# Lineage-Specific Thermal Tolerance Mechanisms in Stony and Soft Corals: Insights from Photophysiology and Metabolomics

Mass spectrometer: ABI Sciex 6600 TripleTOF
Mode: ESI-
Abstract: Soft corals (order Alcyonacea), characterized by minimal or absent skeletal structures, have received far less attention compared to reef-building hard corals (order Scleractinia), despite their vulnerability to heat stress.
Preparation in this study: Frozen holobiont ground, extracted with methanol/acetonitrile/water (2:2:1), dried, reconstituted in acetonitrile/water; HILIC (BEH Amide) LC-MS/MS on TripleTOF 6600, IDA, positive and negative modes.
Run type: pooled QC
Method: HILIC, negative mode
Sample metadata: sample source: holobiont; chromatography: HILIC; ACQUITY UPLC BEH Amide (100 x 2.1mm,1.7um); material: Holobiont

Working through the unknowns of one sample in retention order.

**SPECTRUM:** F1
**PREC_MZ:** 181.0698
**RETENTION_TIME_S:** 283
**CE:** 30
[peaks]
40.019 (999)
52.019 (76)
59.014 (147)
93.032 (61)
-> Composition C6H13O6-; not identified further. A better scan would help confirm this. Some main peaks are unassigned, so the spectrum may be mixed. The spectrum may be mixed.

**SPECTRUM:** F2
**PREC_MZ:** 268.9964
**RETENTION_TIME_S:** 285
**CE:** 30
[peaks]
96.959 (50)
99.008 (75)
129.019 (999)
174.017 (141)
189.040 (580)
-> Ion C7H9O9S-, likely [M-H]- of C7H10O9S; structure open.
Peak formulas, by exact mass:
- 96.959: HO4S- loss of C7H8O5
- 99.008: C4H3O3- loss of C3H6O6S
- 129.019: C5H5O4- loss of C2H4O5S
- 189.040: C7H9O6- loss of SO3
Candidates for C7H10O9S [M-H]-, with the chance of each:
- COC1=C(OS(=O)(=O)O)C(=O)OC1C(O)CO (in silico): 0.13
- COC1=C(OS(=O)(=O)O)C(C(O)CO)OC1=O (in silico): 0.08
- other: 0.79

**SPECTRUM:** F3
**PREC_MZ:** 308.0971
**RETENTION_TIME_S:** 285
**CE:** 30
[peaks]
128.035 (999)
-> [M-H]- of C11H19NO9; a weak lead is NC(CCC(=O)OC1OC(CO)C(O)C(O)C1O)C(=O)O or something close to it. A better scan would help confirm this.
Peak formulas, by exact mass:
- 128.035: C5H6NO3- loss of C6H12O6
Candidates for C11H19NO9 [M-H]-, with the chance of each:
- NC(CCC(=O)OC1OC(CO)C(O)C(O)C1O)C(=O)O: 0.30
- other: 0.70

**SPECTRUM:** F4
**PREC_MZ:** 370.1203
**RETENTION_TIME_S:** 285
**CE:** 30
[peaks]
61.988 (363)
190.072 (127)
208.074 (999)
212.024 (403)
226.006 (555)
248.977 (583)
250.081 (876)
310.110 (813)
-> Tentative composition C17H21O9-. What was isolated is the M+1 isotope of that ion.

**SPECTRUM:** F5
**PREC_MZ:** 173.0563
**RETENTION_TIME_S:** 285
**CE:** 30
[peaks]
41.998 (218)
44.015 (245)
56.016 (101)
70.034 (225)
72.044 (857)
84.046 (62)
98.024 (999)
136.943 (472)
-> Ion C6H9N2O4-, likely [M-H]- of C6H10N2O4; structure open. The spectrum may be mixed.
Peak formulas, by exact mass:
- 41.998: CNO- loss of C5H9NO3
- 44.015: CH2NO- loss of C5H7NO3
- 72.044: C3H6NO- loss of C3H3NO3
- 84.046: C4H6NO- loss of C2H3NO3
- 98.024: C4H4NO2- loss of C2H5NO2
Candidates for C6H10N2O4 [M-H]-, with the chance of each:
- 4-(methylcarbamoylamino)-4-oxobutanoic acid, CNC(=O)NC(=O)CCC(=O)O: 0.30
- O=CNCNC(=O)CCC(=O)O (in silico): 0.04
- other: 0.66

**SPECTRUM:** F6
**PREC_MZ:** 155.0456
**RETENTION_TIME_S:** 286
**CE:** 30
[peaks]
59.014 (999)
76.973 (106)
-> Composition C6H7N2O3-; not identified further. This ion alone may not settle the call.
Peak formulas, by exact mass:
- 59.014: C2H3O2- loss of C4H4N2O

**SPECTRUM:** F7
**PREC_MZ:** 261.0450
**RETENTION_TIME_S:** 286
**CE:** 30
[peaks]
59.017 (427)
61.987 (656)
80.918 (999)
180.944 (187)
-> Likely inorganic or metal-containing ion.

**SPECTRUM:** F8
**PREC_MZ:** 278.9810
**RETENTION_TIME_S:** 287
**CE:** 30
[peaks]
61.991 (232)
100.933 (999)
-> Likely inorganic or metal-containing ion. A better scan would help confirm this.

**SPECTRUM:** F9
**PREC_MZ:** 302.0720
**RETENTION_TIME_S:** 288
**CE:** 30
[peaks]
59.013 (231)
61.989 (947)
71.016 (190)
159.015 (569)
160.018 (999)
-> Tentative composition C8H16NO11-. This ion alone may not settle the call. The spectrum may be mixed.
Peak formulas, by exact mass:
- 59.013: C2H3O2-
- 159.015: C2H7O8- loss of C6H9NO3

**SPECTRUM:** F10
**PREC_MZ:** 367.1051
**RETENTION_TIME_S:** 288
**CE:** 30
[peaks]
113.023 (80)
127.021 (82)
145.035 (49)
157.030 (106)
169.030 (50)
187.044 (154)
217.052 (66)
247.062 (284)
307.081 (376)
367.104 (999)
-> Losses from the precursor: C2H4O2 to 307.081, C6H12O6 to 187.044. Formula: undetermined. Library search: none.

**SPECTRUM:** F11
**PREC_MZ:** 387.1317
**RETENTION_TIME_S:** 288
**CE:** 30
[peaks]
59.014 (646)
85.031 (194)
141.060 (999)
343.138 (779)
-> Tentative composition C17H23O10-. This ion alone may not settle the call.
Peak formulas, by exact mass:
- 59.014: C2H3O2-
- 85.031: C4H5O2-
- 343.138: C16H23O8- loss of CO2

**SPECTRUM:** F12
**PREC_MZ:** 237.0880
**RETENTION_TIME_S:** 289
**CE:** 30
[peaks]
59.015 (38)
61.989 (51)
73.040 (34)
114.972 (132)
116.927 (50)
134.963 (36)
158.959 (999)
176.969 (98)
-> Tentative composition C11H13N2O4-. Some main peaks are unassigned, so the spectrum may be mixed. The spectrum may be mixed.

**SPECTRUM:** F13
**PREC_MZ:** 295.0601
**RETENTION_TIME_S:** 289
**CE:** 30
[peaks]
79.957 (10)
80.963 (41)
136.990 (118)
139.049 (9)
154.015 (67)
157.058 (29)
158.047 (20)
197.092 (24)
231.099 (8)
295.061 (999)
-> Tentative composition C9H15N2O7S-.
Peak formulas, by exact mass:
- 136.990: C3H5O4S- loss of C6H10N2O3
- 154.015: C6H4NO4- loss of C3H11NO3S
- 197.092: C9H13N2O3- loss of H2O4S
- 231.099: C9H15N2O5- loss of O2S
- 295.061: precursor

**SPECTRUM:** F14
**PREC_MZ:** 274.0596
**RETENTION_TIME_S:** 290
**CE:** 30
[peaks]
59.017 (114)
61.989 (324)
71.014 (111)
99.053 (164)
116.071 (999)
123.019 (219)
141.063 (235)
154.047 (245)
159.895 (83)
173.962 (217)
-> Fragments with one fitting formula: 116.071 C5H10NO2-, 71.014 C3H3O2-. Formula: undetermined. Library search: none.

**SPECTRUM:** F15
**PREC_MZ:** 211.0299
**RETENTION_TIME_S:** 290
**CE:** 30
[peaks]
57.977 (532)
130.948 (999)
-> Composition C7H7N4O2S-; not identified further. A better scan would help confirm this. Some main peaks are unassigned, so the spectrum may be mixed.

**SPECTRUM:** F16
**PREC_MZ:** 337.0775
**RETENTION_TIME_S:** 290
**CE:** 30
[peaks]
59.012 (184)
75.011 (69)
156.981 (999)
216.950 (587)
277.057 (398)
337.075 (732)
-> Tentative composition C12H17O11-. A better scan would help confirm this. Some main peaks are unassigned, so the spectrum may be mixed.

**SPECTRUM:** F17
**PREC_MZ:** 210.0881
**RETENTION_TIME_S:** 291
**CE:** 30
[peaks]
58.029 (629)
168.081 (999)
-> Composition C9H12N3O3-; not identified further. A better scan would help confirm this. Some main peaks are unassigned, so the spectrum may be mixed.

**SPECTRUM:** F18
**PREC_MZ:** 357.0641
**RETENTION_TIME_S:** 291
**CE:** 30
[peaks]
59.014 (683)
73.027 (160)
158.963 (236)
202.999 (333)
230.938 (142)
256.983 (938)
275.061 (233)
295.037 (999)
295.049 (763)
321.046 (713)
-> Fragments with one fitting formula: 59.014 C2H3O2-. Formula: undetermined. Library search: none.

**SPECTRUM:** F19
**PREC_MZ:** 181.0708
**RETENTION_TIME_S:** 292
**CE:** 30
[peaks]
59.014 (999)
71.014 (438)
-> Ion C6H13O6-, likely [M-H]- of C6H14O6; structure open. A better scan would help confirm this.
Peak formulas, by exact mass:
- 59.014: C2H3O2- loss of C4H10O4
- 71.014: C3H3O2- loss of C3H10O4
Candidates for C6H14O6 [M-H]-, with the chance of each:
- Mannitol, OCC(O)C(O)C(O)C(O)CO: 0.37
- 3-(hydroxymethyl)pentane-1,2,3,4,5-pentol, OCC(O)C(O)(CO)C(O)CO: 0.04
- 3-[(1S)-1,2-dihydroxyethoxy]butane-1,2,4-triol, OCC(O)OC(CO)C(O)CO: 0.03
- other: 0.56

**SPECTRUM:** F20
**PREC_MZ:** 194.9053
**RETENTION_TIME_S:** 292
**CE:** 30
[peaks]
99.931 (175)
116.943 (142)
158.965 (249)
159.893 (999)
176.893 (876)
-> Likely inorganic or metal-containing ion. A better scan would help confirm this.

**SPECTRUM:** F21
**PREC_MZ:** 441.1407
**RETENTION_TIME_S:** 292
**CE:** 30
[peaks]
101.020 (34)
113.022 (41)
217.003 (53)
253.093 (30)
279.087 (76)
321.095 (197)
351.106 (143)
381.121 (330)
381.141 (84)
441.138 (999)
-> Composition C20H25O11-; not identified further. A better scan would help confirm this.
Peak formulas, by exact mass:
- 253.093: C9H17O8- loss of C11H8O3
- 279.087: C14H15O6- loss of C6H10O5
- 321.095: C16H17O7- loss of C4H8O4
- 351.106: C17H19O8- loss of C3H6O3
- 381.121: C18H21O9- loss of C2H4O2
- 441.138: precursor

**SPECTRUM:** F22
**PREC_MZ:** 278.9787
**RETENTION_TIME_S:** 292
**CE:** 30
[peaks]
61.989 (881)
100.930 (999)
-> Likely inorganic or metal-containing ion. A better scan would help confirm this.

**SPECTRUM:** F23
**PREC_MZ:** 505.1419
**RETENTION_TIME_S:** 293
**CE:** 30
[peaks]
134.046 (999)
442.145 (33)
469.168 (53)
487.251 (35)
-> Tentative composition C21H23FN6O6P-.

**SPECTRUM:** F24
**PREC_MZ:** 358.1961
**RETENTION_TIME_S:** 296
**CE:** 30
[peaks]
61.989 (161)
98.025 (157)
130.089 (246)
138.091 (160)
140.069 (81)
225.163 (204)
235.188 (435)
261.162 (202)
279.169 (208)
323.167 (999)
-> Composition C16H28N3O6-; not identified further. A better scan would help confirm this.

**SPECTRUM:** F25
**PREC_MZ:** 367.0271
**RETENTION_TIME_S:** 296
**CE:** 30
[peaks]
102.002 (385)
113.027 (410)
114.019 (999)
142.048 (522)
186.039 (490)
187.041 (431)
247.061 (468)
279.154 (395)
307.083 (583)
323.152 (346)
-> Fragments with one fitting formula: 114.019 C4H4NO3-. Formula: undetermined. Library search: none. The spectrum may be mixed.

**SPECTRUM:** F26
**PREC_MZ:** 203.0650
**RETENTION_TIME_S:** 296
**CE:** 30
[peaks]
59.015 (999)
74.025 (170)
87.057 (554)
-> Ion C7H11N2O5-, likely [M-H]- of C7H12N2O5; structure open. The spectrum may be mixed.
Peak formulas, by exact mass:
- 59.015: C2H3O2- loss of C5H8N2O3
- 74.025: C2H4NO2- loss of C5H7NO3
- 87.057: C3H7N2O- loss of C4H4O4

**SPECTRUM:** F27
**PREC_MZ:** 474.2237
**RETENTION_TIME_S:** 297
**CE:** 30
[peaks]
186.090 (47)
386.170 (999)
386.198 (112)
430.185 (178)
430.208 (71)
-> Candidate ion formulas, none certain: C24H32N3O7-, score 0.14. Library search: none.

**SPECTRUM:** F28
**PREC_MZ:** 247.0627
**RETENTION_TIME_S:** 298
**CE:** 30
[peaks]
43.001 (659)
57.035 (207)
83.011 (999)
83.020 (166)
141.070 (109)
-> Tentative composition C13H11O5-. This ion alone may not settle the call. Some main peaks are unassigned, so the spectrum may be mixed.

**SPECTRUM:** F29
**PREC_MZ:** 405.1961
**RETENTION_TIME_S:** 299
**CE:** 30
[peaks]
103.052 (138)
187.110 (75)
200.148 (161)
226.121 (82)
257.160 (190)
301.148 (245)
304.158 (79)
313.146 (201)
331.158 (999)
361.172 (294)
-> Candidate ion formulas, none certain: C20H29N4O3S-, score 0.10. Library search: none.

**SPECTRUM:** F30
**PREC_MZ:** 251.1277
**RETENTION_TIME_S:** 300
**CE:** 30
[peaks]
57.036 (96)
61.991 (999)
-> Tentative composition C14H19O4-. May be an in-source fragment. Some main peaks are unassigned, so the spectrum may be mixed.

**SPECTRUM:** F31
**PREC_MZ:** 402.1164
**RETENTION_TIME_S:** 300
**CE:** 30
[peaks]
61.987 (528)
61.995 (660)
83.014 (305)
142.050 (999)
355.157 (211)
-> Fragments with one fitting formula: 83.014 C4H3O2-. Candidate ion formulas, none certain: C16H24N3O5S2-, score 0.16. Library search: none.

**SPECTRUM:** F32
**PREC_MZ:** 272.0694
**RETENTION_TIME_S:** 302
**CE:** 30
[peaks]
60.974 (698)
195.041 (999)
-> Ion C10H14N3O4S-, likely [M-H]- of C10H15N3O4S; structure open. A better scan would help confirm this.
Peak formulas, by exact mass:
- 60.974: CHOS-
- 195.041: C8H7N2O4- loss of C2H7NS

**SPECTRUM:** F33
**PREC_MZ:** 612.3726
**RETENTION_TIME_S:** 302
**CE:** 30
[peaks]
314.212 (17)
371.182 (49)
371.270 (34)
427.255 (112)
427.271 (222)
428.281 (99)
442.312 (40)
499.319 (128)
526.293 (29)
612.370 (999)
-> Candidate ion formulas, none certain: C32H55NO8P-, score 0.18. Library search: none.

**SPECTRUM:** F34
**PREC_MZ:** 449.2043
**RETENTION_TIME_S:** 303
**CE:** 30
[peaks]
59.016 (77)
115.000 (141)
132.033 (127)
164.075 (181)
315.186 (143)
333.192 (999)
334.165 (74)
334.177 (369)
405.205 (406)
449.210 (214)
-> Ion C21H29N4O7-, likely [M-H]- of C21H30N4O7; structure open.
